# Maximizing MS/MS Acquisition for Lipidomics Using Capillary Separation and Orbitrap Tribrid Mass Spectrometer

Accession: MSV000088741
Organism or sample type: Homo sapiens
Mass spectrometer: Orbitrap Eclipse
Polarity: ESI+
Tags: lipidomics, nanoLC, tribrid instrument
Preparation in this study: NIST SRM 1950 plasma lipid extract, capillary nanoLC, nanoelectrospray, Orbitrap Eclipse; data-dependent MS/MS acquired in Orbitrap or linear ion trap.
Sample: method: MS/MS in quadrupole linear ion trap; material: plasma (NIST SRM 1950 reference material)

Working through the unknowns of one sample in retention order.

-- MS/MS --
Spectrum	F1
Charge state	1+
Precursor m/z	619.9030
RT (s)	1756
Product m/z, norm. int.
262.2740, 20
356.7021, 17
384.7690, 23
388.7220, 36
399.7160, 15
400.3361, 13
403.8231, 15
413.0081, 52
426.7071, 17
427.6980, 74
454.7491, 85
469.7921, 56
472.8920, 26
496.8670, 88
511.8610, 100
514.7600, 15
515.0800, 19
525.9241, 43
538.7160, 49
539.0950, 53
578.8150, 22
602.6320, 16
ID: Reads as inorganic or metal-containing ion.

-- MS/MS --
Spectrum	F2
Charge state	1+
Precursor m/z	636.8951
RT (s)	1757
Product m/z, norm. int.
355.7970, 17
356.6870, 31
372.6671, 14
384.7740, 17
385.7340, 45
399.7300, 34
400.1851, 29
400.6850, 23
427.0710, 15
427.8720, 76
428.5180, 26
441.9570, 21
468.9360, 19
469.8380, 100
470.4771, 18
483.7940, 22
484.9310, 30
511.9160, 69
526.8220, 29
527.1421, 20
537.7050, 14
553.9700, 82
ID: Reads as inorganic or metal-containing ion.

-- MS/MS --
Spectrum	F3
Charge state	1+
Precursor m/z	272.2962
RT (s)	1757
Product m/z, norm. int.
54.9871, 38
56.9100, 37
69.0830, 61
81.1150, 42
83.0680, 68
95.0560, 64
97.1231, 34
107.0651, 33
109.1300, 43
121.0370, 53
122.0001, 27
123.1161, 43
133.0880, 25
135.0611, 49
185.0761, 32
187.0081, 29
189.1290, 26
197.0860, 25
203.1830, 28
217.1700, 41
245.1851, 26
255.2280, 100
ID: No formula scored well. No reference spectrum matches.
